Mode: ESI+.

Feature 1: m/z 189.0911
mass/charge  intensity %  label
81.071  3  C6H9+
95.086  8
105.070  13  C8H9+ loss of C4H4O2
109.102  4
119.086  11  C9H11+ loss of C3H2O2
129.070  16  C10H9+ loss of C2H4O2
131.049  11  C9H7O+ loss of C3H6O
131.085  4  C10H11+ loss of C2H2O2
133.101  20  C10H13+ loss of C2O2
143.085  5  C11H11+ loss of CH2O2
147.080  4
147.117  8
157.065  14  C11H9O+ loss of CH4O
158.074  3  C11H10O+•
160.114  3
161.060  3  C10H9O2+ loss of C2H4
161.096  5  C11H13O+ loss of CO
161.132  5
167.013  3
171.117  7
174.068  28  C11H10O2+•
189.091  100  C12H13O2+ (precursor)
Assignment: The ion is C12H13O2+. A better scan would help confirm this. (p = 0.98). RT 191 s.

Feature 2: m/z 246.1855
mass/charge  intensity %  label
77.056  7
86.097  23  C5H12N+
112.076  12  C6H10NO+
204.139  25  C13H18NO+ loss of C3H6
205.257  7
240.908  7
246.185  100  C16H24NO+ (precursor)
Assignment: Likely formula C16H23NO ([M+H]+, ion C16H24NO+). (p = 0.88). RT 191 s.
Chance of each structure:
- 1-piperidin-1-yl-2-(4-propan-2-ylphenyl)ethanone, CC(C)c1ccc(CC(=O)N2CCCCC2)cc1 as [M+H]+ 0.19
- CCCN1CCC2c3c(cccc3OC)CC2C1 as [M+H]+ 0.05
- CC(C)[N+]1(C)CCC(C=O)(c2ccccc2)CC1 as [M]+ 0.05
- 1-methyl-4-phenyl-1-propylpiperidin-1-ium-4-carbaldehyde, CCC[N+]1(C)CCC(C=O)(c2ccccc2)CC1 as [M]+ 0.03
- something else 0.68

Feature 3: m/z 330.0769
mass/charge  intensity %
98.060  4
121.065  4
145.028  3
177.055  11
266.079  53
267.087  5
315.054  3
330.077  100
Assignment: Fragments with one fitting formula: 121.065 C8H9O+, 98.060 C5H8NO+. Tentative formulas, best first: C15H17NNaO4S+ (score 0.10, explains 89%). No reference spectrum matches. RT 199 s.

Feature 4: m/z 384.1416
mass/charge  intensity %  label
51.992  5
177.054  7  C10H9O3+
220.095  62  C10H15NNaO3+
343.136  29
384.141  100  C19H23NNaO6+ (precursor)
Assignment: [M+Na]+ of C19H23NO6; best candidate, uncertain: COc1c2c(cc3c1C(CC(=O)C1(C)CCOC1=O)N(C)CC3)OCO2. (p = 0.55). RT 200 s.
Chance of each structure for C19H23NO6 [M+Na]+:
- COc1c2c(cc3c1C(CC(=O)C1(C)CCOC1=O)N(C)CC3)OCO2 0.55
- something else 0.45

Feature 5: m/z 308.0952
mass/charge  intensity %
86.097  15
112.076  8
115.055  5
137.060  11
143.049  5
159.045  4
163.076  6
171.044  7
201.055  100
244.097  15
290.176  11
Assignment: Tentative formulas, best first: C15H18NO4S+ (score 0.90, explains 81%). Top candidate: [M+H]+ of C15H17NO4S. Assuming C15H18NO4S+: peaks explained: 244.097 C14H14NO3+, 201.055 C12H9O3+, 171.044 C11H7O2+, 163.076 C10H11O2+, 159.045 C10H7O2+, 143.049 C10H7O+, 137.060 C8H9O2+, 115.055 C9H7+, 112.076 C6H10NO+, 86.097 C5H12N+. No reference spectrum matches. RT 200 s.

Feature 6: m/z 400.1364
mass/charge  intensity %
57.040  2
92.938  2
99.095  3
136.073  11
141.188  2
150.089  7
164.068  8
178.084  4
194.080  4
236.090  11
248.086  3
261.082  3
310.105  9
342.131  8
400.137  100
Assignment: Tentative formulas, best first: C14H27NO10P+ (score 0.40, explains 75%); C19H23NNaO7+ (score 0.32, explains 81%). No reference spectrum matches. RT 201 s.

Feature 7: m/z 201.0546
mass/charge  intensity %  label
57.071  2
71.086  2
81.070  4
89.910  2
93.070  3
95.086  3
105.070  4
107.086  5
109.102  3
115.055  39  C9H7+ loss of C3H2O3
117.070  5  C9H9+ loss of C3O3
119.086  5
121.101  3
131.086  9
133.102  3
143.049  30  C10H7O+ loss of C2H2O2
143.086  3
145.101  36
155.974  2
159.044  7  C10H7O2+ loss of C2H2O
159.117  33
161.061  2
171.044  22  C11H7O2+ loss of CH2O
173.060  9  C11H9O2+ loss of CO
173.133  8
177.980  2
186.140  2
201.055  100  C12H9O3+ (precursor)
Assignment: Likely Piperic Acid, O=C(O)C=CC=Cc1ccc2c(c1)OCO2 or a close isomer (C12H10O4, [M+H-H2O]+). Class: Benzodioxoles. (p = 0.75). RT 201 s.
Chance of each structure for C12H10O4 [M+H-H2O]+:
- Piperic Acid, O=C(O)C=CC=Cc1ccc2c(c1)OCO2 0.42
- something else 0.58

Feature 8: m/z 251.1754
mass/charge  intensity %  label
86.097  15  C5H12N+
109.036  4
112.076  6  C6H10NO+
127.075  5  C7H11O2+
166.086  43  C9H12NO2+ loss of C5H11N
168.103  10  C9H14NO2+ loss of C5H9N
215.142  6
233.117  6
233.153  8
251.176  100  C14H23N2O2+ (precursor)
Assignment: Best ion formula, uncertain: C14H23N2O2+. (p = 0.89). RT 202 s.

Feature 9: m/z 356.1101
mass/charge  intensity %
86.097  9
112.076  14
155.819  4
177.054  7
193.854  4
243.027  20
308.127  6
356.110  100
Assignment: Fragments with one fitting formula: 112.076 C6H10NO+, 86.097 C5H12N+. Often a marker: 86.097 (leucine or isoleucine immonium); isomers are possible. Tentative formulas, best first: C12H23NO9P+ (score 0.29, explains 67%). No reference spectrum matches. RT 203 s.

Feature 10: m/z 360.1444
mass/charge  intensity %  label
69.071  21  C5H9+
84.081  10  C5H10N+
86.097  61  C5H12N+
112.076  100  C6H10NO+
135.044  8  C8H7O2+
137.051  6
137.059  25  C8H9O2+
149.023  19  C8H5O3+
159.043  4
166.123  7  C10H16NO+
168.102  7  C9H14NO2+
172.098  7  C8H14NO3+
175.039  5  C10H7O3+
177.055  12  C10H9O3+
178.059  9
196.097  4  C10H14NO3+
201.055  9  C12H9O3+
209.126  4
215.107  6  C14H15O2+
229.050  10  C13H9O4+
257.046  6
271.098  4  C16H15O4+ loss of C3H7NO2
335.026  4
342.133  9
360.143  28  C19H22NO6+ (precursor)
Assignment: Best ion formula, uncertain: C19H22NO6+. (p = 0.88). RT 203 s.
Chance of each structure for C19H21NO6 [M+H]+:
- COC(=O)C=CC(=O)Oc1ccc(CC(=O)C(=O)N2CCCCC2)cc1 0.12
- something else 0.88

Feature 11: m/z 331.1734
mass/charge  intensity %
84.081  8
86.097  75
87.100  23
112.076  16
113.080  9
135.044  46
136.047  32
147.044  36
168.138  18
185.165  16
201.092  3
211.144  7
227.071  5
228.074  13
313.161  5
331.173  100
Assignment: Likely formula C19H23NO4 ([M+H]+, ion C19H24NO4+). Class: Benzodioxoles. The selected precursor is its M+1 isotope peak. (p = 0.88). RT 206 s.

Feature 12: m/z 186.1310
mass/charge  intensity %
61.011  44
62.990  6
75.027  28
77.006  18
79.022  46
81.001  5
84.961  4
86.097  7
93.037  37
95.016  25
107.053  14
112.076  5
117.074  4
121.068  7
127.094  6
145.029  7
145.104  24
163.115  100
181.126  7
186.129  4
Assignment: Fragments with one fitting formula: 86.097 C5H12N+. No confident formula. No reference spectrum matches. RT 207 s.

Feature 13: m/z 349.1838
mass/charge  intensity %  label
69.071  6  C5H9+
86.097  92  C5H12N+
87.100  19
112.076  17  C6H10NO+
135.044  41
136.048  27
201.055  7
227.069  12
228.074  7
248.938  7
319.042  7
330.170  13
331.174  100  C18H21F2N4+ loss of H2O
339.666  8
Assignment: [M+H]+ of C18H22F2N4O; best candidate, uncertain: OC(CCCN1CCN(c2ncc(F)cn2)CC1)c1ccc(F)cc1. (p = 0.67). RT 210 s.
Chance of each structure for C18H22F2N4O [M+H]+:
- OC(CCCN1CCN(c2ncc(F)cn2)CC1)c1ccc(F)cc1 0.67
- something else 0.33

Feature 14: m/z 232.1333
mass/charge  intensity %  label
86.097  13  C5H12N+
112.076  9  C6H10NO+
147.044  81  C9H7O2+ loss of C5H11N
232.133  100  C14H18NO2+ (precursor)
Assignment: [M+H]+ of C14H17NO2; best candidate, uncertain: 3-(4-hydroxyphenyl)-1-piperidin-1-ylprop-2-en-1-one, O=C(C=Cc1ccc(O)cc1)N1CCCCC1. Class: Cinnamic acids and derivatives. (p = 0.57). RT 210 s.
Chance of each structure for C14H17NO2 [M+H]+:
- 3-(4-hydroxyphenyl)-1-piperidin-1-ylprop-2-en-1-one, O=C(C=Cc1ccc(O)cc1)N1CCCCC1 0.57
- something else 0.43

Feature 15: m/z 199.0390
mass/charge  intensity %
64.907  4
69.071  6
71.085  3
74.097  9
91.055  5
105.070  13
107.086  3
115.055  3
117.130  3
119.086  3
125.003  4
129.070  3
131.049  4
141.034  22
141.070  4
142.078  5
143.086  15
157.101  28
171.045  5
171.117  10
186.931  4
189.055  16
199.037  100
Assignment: Mass differences fit CO to 171.045. Fragments with one fitting formula: 91.055 C7H7+. Often a marker: 91.055 (benzyl or tropylium); isomers are possible. No confident formula. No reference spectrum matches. RT 211 s.

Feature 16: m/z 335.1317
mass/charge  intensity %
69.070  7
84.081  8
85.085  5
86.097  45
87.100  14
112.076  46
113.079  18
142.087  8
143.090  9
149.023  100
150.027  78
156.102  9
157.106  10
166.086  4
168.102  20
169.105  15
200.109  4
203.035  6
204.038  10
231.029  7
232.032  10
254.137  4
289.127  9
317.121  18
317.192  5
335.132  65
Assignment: Mass differences fit H2O to 317.121. Fragments with one fitting formula: 156.102 C8H14NO2+, 142.087 C7H12NO2+, 112.076 C6H10NO+, 86.097 C5H12N+, 84.081 C5H10N+, 69.070 C5H9+. Often a marker: 86.097 (leucine or isoleucine immonium); isomers are possible. No confident formula. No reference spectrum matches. RT 214 s.

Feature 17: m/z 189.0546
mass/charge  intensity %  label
69.070  2
81.070  3
91.055  2  C7H7+ loss of C4H2O3
93.070  2
95.086  4
105.070  9  C8H9+ loss of C3O3
107.086  3
115.054  12  C9H7+ loss of C2H2O3
119.049  2  C8H7O+ loss of C3H2O2
119.086  11
121.101  2
131.049  5  C9H7O+ loss of C2H2O2
131.086  3
133.065  10  C9H9O+ loss of C2O2
133.101  11
143.049  7  C10H7O+ loss of CH2O2
143.085  2
145.101  2
147.044  7  C9H7O2+ loss of C2H2O
147.080  2
147.117  8
159.044  2  C10H7O2+ loss of CH2O
161.060  11  C10H9O2+ loss of CO
161.132  2
171.044  7  C11H7O2+ loss of H2O
171.117  2
174.067  2
189.055  100  C11H9O3+ (precursor)
Assignment: Likely formula C11H8O3 ([M+H]+, ion C11H9O3+). (p = 0.80). RT 215 s.
Chance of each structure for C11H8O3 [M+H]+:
- 7-Methyljuglone, Cc1cc(O)c2c(c1)C(=O)C=CC2=O 0.25
- 7-ethenyl-8-hydroxychromen-2-one, C=Cc1ccc2ccc(=O)oc2c1O 0.03
- something else 0.72

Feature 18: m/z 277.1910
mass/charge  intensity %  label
164.107  42  C10H14NO+
192.102  100  C11H14NO2+ loss of C5H11N
277.189  17  C16H25N2O2+ (precursor)
Assignment: Likely formula C16H24N2O2 ([M+H]+, ion C16H25N2O2+). (p = 0.88). RT 216 s.

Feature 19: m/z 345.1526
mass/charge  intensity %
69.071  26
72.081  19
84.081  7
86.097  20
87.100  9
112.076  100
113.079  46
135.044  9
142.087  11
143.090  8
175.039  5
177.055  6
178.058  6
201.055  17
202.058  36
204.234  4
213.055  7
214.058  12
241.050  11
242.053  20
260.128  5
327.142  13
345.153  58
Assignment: Mass differences fit H2O to 327.142. Fragments with one fitting formula: 142.087 C7H12NO2+, 112.076 C6H10NO+, 86.097 C5H12N+, 84.081 C5H10N+, 72.081 C4H10N+. Often a marker: 86.097 (leucine or isoleucine immonium); isomers are possible. No confident formula. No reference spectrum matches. RT 217 s.

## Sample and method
Species named by the depositors: Homo sapiens
Acquired on: Q Exactive
This injection: method: C18 reverse phase, ESI positive, Q Exactive; extract: methanol-water (1:1)
Data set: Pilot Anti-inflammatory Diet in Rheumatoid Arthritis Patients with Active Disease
